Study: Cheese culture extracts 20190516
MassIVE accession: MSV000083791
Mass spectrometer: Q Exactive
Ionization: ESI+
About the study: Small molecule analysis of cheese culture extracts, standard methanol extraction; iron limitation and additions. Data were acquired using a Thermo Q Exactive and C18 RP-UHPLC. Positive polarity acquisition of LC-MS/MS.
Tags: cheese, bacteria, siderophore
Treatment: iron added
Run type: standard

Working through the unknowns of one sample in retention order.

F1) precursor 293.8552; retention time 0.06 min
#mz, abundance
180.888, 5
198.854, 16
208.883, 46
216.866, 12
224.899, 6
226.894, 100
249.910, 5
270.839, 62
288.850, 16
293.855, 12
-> Reads as inorganic or metal-containing ion. Estimated probability 0.80.

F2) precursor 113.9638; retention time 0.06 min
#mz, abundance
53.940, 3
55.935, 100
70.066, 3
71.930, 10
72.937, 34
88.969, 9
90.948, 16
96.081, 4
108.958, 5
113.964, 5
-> Reads as inorganic or metal-containing ion. Estimated probability 0.80.

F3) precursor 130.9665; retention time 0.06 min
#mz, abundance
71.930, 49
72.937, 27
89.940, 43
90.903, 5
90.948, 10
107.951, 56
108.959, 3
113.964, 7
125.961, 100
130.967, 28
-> Reads as inorganic or metal-containing ion. Estimated probability 0.80.

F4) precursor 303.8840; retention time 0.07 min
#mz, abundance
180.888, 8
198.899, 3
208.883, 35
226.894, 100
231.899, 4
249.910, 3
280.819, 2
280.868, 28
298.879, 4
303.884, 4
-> Reads as inorganic or metal-containing ion. Estimated probability 0.80.

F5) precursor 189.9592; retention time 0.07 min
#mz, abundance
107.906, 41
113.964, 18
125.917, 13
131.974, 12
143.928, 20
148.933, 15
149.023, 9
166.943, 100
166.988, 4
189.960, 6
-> Reads as inorganic or metal-containing ion. Estimated probability 0.80.

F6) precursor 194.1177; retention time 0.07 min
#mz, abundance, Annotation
58.066, 16, C3H8N+ (loss of C8H8O2)
128.951, 2, 
131.830, 2, 
135.044, 47, C8H7O2+ (loss of C3H9N)
136.047, 2, 
137.005, 2, 
138.066, 2, 
146.962, 2, 
194.118, 100, precursor
-> Tentative composition C11H16NO2+. Estimated probability 0.66.
Ranked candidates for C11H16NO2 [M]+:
(3-carboxyphenyl)methyl-trimethylazanium, C[N+](C)(C)Cc1cccc(C(=O)O)c1, p=0.28
(4-carboxyphenyl)methyl-trimethylazanium, C[N+](C)(C)Cc1ccc(C(=O)O)cc1, p=0.05
something else, p=0.67

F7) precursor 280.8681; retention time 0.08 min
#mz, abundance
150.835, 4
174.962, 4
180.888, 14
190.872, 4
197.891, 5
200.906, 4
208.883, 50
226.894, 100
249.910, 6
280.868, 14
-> Reads as inorganic or metal-containing ion. Estimated probability 0.80.

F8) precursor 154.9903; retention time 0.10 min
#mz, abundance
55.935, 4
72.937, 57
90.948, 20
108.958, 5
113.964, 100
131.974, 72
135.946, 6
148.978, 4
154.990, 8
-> Reads as inorganic or metal-containing ion. Estimated probability 0.80.

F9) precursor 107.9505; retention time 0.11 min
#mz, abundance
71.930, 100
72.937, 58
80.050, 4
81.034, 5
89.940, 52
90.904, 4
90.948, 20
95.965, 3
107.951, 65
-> Reads as inorganic or metal-containing ion. Estimated probability 0.80.

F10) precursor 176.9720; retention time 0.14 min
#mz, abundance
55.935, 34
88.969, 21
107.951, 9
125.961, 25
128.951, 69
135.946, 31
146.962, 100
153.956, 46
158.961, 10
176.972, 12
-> Reads as inorganic or metal-containing ion. Estimated probability 0.80.

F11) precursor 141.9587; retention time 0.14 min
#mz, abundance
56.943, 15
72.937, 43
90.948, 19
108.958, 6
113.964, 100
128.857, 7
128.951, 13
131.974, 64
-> Reads as inorganic or metal-containing ion. Estimated probability 0.80.

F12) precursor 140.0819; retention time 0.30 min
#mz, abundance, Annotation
55.935, 2, 
81.045, 67, C4H5N2+ (loss of C2H5NO)
82.048, 2, 
98.897, 2, 
116.972, 3, 
121.040, 2, 
122.071, 42, C6H8N3+ (loss of H2O)
123.075, 2, 
126.955, 2, 
140.082, 100, precursor
-> Tentative composition C6H10N3O+. Another ion of the same compound would help confirm this. Estimated probability 0.90.

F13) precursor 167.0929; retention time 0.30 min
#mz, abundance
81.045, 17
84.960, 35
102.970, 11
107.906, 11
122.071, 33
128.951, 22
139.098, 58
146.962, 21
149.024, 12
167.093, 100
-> Tentative composition C7H11N4O+. This scan alone may not settle the call.

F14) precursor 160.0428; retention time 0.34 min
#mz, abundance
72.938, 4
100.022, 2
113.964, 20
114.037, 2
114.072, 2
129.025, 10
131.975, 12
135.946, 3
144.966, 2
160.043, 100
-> Tentative composition C6H10NO2S+.

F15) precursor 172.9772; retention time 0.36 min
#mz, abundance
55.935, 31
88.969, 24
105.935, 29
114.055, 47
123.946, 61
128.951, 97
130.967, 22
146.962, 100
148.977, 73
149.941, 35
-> Reads as inorganic or metal-containing ion. Estimated probability 0.80.
